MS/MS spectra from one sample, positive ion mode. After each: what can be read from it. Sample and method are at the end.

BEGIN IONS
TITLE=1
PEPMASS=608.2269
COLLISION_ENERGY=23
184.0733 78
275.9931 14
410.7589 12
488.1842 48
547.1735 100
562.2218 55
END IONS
Mass differences fit CH2O2 to 562.2218. Tentative formulas, best first: C28H38N3O10S+ (91% of fragment height). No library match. It comes off at 250 s.

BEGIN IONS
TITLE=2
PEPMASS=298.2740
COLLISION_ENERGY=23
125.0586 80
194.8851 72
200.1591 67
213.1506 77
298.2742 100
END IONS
Best ion formula, uncertain: C18H36NO2+. Much of the strong signal is not assigned to this ion. It comes off at 252 s.

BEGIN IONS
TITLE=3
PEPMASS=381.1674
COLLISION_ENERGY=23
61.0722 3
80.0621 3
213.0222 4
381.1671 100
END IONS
Best ion formula, uncertain: C21H26NaO5+. This ion alone may not settle the call. It comes off at 252 s.

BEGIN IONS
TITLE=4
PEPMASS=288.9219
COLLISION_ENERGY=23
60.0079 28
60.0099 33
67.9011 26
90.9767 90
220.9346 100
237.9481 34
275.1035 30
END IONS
Reads as inorganic or metal-containing ion. It comes off at 253 s.

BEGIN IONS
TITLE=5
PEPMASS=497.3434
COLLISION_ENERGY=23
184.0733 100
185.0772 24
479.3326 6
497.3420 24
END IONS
Best ion formula, uncertain: C24H51NO7P+. What was isolated is the M+1 isotope of that ion. It comes off at 254 s.

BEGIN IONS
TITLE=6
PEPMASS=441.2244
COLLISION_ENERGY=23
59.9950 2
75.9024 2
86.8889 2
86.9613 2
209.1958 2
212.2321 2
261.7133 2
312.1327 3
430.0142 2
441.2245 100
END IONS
Best ion formula, uncertain: C24H34NaO6+. This ion alone may not settle the call. It comes off at 254 s.

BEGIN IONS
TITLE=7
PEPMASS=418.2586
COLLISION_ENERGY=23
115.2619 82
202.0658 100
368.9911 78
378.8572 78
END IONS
Best ion formula, uncertain: C24H36NO5+. Much of the strong signal is not assigned to this ion. It comes off at 254 s.

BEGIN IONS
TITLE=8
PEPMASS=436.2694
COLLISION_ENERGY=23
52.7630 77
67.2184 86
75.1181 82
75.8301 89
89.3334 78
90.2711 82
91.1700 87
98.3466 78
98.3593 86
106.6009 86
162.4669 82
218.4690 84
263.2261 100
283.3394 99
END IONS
Best ion formula, uncertain: C24H38NO6+. A better scan would help confirm this. Much of the strong signal is not assigned to this ion. It comes off at 254 s.

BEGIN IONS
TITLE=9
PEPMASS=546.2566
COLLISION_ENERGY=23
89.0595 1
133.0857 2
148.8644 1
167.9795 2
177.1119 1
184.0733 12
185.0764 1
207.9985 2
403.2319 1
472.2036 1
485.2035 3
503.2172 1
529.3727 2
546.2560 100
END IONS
No formula scored well. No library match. It comes off at 256 s.

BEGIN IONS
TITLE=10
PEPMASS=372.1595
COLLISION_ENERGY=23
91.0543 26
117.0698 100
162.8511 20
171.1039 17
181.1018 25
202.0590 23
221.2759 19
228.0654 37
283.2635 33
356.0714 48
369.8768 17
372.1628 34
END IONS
Best ion formula, uncertain: C24H22NO3+. A better scan would help confirm this. It comes off at 256 s.
Annotated peaks: m/z 91.0543 C7H7+; m/z 117.0698 C9H9+; m/z 171.1039 C12H13N+•; m/z 181.1018 C14H13+; m/z 228.0654 C13H10NO3+; m/z 372.1628 C24H22NO3+ (precursor)

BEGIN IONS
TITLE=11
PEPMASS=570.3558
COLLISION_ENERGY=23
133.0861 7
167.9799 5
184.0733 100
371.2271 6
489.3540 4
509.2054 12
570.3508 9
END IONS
Likely formula C30H52NO7P ([M+H]+, ion C30H53NO7P+). Likely class: Glycerophospholipids. The spectrum may be mixed. It comes off at 256 s.
Annotated peaks: m/z 184.0733 C5H15NO4P+; m/z 570.3508 C30H53NO7P+ (precursor)

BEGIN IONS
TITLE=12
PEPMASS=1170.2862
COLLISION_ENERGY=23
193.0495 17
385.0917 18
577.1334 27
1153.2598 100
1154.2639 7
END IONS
Tentatively O=C1OCCOC(=O)c2ccc(cc2)C(=O)OCCOC(=O)c2ccc(cc2)C(=O)OCCOC(=O)c2ccc(cc2)C(=O)OCCOC(=O)c2ccc(cc2)C(=O)OCCOC(=O)c2ccc(cc2)C(=O)OCCOC(=O)c2ccc1cc2 (C60H48O24, [M+NH4]+). It comes off at 257 s.
Annotated peaks: m/z 193.0495 C10H9O4+; m/z 385.0917 C20H17O8+; m/z 1153.2598 C60H49O24+
Possible structures for C60H48O24 [M+NH4]+ (probability): 0.67 O=C1OCCOC(=O)c2ccc(cc2)C(=O)OCCOC(=O)c2ccc(cc2)C(=O)OCCOC(=O)c2ccc(cc2)C(=O)OCCOC(=O)c2ccc(cc2)C(=O)OCCOC(=O)c2ccc(cc2)C(=O)OCCOC(=O)c2ccc1cc2; 0.33 other

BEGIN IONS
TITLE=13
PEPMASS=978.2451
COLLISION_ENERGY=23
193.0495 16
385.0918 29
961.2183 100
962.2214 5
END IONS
[M+NH4]+ of C50H40O20, probably O=C1OCCOC(=O)c2ccc(cc2)C(=O)OCCOC(=O)c2ccc(cc2)C(=O)OCCOC(=O)c2ccc(cc2)C(=O)OCCOC(=O)c2ccc(cc2)C(=O)OCCOC(=O)c2ccc1cc2. It comes off at 258 s.
Annotated peaks: m/z 193.0495 C10H9O4+; m/z 385.0918 C20H17O8+; m/z 961.2183 C50H41O20+
Possible structures for C50H40O20 [M+NH4]+ (probability): 0.80 O=C1OCCOC(=O)c2ccc(cc2)C(=O)OCCOC(=O)c2ccc(cc2)C(=O)OCCOC(=O)c2ccc(cc2)C(=O)OCCOC(=O)c2ccc(cc2)C(=O)OCCOC(=O)c2ccc1cc2; 0.20 other

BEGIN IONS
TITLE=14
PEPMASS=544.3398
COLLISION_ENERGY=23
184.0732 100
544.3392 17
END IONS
Likely the lipid LPC 20:4 (C28H50NO7P, [M+H]+). It comes off at 258 s.
Annotated peaks: m/z 184.0732 C5H15NO4P+; m/z 544.3392 C28H51NO7P+ (precursor)

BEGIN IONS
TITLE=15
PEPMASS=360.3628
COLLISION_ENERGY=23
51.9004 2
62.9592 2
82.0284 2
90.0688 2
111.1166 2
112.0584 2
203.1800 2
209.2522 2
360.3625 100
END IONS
Best ion formula, uncertain: C25H46N+. It comes off at 258 s.

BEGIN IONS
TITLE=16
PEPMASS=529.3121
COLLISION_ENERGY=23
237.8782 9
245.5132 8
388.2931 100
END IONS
Best ion formula, uncertain: C27H47NO7P+. What was isolated is the M+1 isotope of that ion. It comes off at 259 s.

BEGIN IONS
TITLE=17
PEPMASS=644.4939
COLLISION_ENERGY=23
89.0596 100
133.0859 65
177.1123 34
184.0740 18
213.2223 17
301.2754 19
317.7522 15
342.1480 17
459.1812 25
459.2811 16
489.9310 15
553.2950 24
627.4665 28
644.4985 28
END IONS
Likely CCCCCCCCCCCCOCCOCCOCCOCCOCCOCCOCCOCCOCCOCCO or a close isomer (C32H66O11, [M+NH4]+). It comes off at 259 s.
Annotated peaks: m/z 89.0596 C4H9O2+; m/z 133.0859 C6H13O3+; m/z 177.1123 C8H17O4+; m/z 301.2754 C21H35N+•; m/z 459.2811 C20H43O11+; m/z 627.4665 C32H67O11+; m/z 644.4985 C32H70NO11+ (precursor)
Possible structures for C32H66O11 [M+NH4]+ (probability): 0.70 CCCCCCCCCCCCOCCOCCOCCOCCOCCOCCOCCOCCOCCOCCO; 0.30 other

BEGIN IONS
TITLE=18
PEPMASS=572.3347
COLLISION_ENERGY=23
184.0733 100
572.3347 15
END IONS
Best ion formula, uncertain: C29H51NO8P+. A better scan would help confirm this. It comes off at 260 s.
Annotated peaks: m/z 184.0733 C5H15NO4P+; m/z 572.3347 C29H51NO8P+ (precursor)

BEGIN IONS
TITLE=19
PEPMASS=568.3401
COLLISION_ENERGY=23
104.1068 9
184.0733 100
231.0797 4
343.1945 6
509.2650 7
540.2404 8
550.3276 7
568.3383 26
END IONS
Likely the lipid LPC 22:6 (C30H50NO7P, [M+H]+). It comes off at 260 s.
Annotated peaks: m/z 104.1068 C5H14NO+; m/z 184.0733 C5H15NO4P+; m/z 231.0797 C17H11O+; m/z 509.2650 C27H42O7P+; m/z 550.3276 C30H49NO6P+; m/z 568.3383 C30H51NO7P+ (precursor)

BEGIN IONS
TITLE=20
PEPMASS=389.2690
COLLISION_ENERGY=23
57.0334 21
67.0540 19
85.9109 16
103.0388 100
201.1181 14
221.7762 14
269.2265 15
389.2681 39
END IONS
Best ion formula, uncertain: C24H37O4+. It comes off at 260 s.
Annotated peaks: m/z 57.0334 C3H5O+; m/z 67.0540 C5H7+; m/z 103.0388 C4H7O3+; m/z 269.2265 C20H29+; m/z 389.2681 C24H37O4+ (precursor)
Possible structures for C24H36O4 [M+H]+ (probability): 0.11 CC(=O)OCC1=CC2(C)CCC3C(CCC4CC(OC(C)=O)CCC43C)C2C1; 0.03 CC(=O)OCC1(C)CCCC2(C)C1CC(OC(C)=O)C13C=C(C)C(CCC21)C3; 0.03 C=C1CC2(C)C(OC(C)=O)CCC2C2CCC3CC(OC(C)=O)CCC3(C)C12; 0.83 other

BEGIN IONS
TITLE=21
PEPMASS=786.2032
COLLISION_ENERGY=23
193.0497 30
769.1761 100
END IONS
[M+NH4]+ of C40H32O16, probably O=C1OCCOC(=O)c2ccc(cc2)C(=O)OCCOC(=O)c2ccc(cc2)C(=O)OCCOC(=O)c2ccc(cc2)C(=O)OCCOC(=O)c2ccc1cc2. It comes off at 261 s.
Annotated peaks: m/z 193.0497 C10H9O4+; m/z 769.1761 C40H33O16+
Possible structures for C40H32O16 [M+NH4]+ (probability): 0.72 O=C1OCCOC(=O)c2ccc(cc2)C(=O)OCCOC(=O)c2ccc(cc2)C(=O)OCCOC(=O)c2ccc(cc2)C(=O)OCCOC(=O)c2ccc1cc2; 0.28 other

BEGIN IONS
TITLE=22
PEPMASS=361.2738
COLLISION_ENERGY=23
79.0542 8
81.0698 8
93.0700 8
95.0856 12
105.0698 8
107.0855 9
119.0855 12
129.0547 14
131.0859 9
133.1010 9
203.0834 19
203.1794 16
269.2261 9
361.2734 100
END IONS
The ion is C23H37O3+. It comes off at 261 s.
Annotated peaks: m/z 79.0542 C6H7+; m/z 81.0698 C6H9+; m/z 93.0700 C7H9+; m/z 95.0856 C7H11+; m/z 105.0698 C8H9+; m/z 107.0855 C8H11+; m/z 119.0855 C9H11+; m/z 129.0547 C6H9O3+; m/z 131.0859 C10H11+; m/z 133.1010 C10H13+; m/z 203.1794 C15H23+; m/z 269.2261 C20H29+; m/z 361.2734 C23H37O3+ (precursor)

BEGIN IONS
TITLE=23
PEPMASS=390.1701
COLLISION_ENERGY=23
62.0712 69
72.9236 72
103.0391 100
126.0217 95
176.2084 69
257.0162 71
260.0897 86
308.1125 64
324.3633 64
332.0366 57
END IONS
Best ion formula, uncertain: C24H24NO4+. This ion alone may not settle the call. Much of the strong signal is not assigned to this ion. It comes off at 261 s.

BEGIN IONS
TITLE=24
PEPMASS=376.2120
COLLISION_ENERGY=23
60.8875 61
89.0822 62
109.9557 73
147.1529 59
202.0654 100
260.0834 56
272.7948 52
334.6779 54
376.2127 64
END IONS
Best ion formula, uncertain: C21H30NO5+. This ion alone may not settle the call. Much of the strong signal is not assigned to this ion. It comes off at 261 s.

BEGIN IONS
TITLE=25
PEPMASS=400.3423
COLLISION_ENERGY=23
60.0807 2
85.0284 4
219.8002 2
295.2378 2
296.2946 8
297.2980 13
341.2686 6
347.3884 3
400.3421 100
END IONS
The ion is C23H46NO4+. Likely class: Fatty Acyls. It comes off at 262 s.
Annotated peaks: m/z 60.0807 C3H10N+; m/z 85.0284 C4H5O2+; m/z 296.2946 C19H38NO+; m/z 341.2686 C20H37O4+; m/z 400.3421 C23H46NO4+ (precursor)

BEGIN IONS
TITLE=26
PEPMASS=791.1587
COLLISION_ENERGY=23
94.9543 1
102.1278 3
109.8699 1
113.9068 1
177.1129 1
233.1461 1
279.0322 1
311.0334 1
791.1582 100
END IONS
Best ion formula, uncertain: C40H32NaO16+. This ion alone may not settle the call. It comes off at 263 s.

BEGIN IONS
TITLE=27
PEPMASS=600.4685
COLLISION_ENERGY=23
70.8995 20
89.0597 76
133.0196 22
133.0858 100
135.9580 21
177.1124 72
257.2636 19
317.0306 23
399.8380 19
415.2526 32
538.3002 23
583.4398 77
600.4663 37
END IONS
Likely Polidocanol, CCCCCCCCCCCCOCCOCCOCCOCCOCCOCCOCCOCCOCCO or a close isomer (C30H62O10, [M+NH4]+). Likely class: Organooxygen compounds. It comes off at 263 s.
Annotated peaks: m/z 89.0597 C4H9O2+; m/z 133.0858 C6H13O3+; m/z 177.1124 C8H17O4+; m/z 415.2526 C18H39O10+; m/z 583.4398 C30H63O10+; m/z 600.4663 C30H66NO10+ (precursor)
Possible structures for C30H62O10 [M+NH4]+ (probability): 0.76 Polidocanol, CCCCCCCCCCCCOCCOCCOCCOCCOCCOCCOCCOCCOCCO; 0.24 other

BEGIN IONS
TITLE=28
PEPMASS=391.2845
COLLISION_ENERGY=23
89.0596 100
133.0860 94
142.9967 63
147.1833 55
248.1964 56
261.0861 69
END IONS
Best ion formula, uncertain: C24H39O4+. It comes off at 263 s.

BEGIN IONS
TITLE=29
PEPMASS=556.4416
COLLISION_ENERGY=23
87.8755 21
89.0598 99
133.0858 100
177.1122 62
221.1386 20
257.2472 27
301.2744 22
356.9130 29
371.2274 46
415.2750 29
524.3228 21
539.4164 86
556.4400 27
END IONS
Tentatively Octaethylene glycol monododecyl ether, CCCCCCCCCCCCOCCOCCOCCOCCOCCOCCOCCOCCO or a related isomer (C28H58O9, [M+NH4]+). Likely class: Organooxygen compounds. It comes off at 264 s.
Annotated peaks: m/z 89.0598 C4H9O2+; m/z 133.0858 C6H13O3+; m/z 177.1122 C8H17O4+; m/z 221.1386 C10H21O5+; m/z 257.2472 C16H33O2+; m/z 301.2744 C18H37O3+; m/z 371.2274 C16H35O9+; m/z 539.4164 C28H59O9+; m/z 556.4400 C28H62NO9+ (precursor)
Possible structures for C28H58O9 [M+NH4]+ (probability): 0.59 Octaethylene glycol monododecyl ether, CCCCCCCCCCCCOCCOCCOCCOCCOCCOCCOCCOCCO; 0.41 other

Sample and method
Species: Homo sapiens
Instrument: Thermo Orbitrap Exploris 240
This injection: material: cultured fibroblast cells; time: 24 hours post infection; strain: HFF-hTERT fibroblasts; treatment: HCMV infection (TB40/E-GFP); sample source: Primary human fibroblast cells (HFF)
Title: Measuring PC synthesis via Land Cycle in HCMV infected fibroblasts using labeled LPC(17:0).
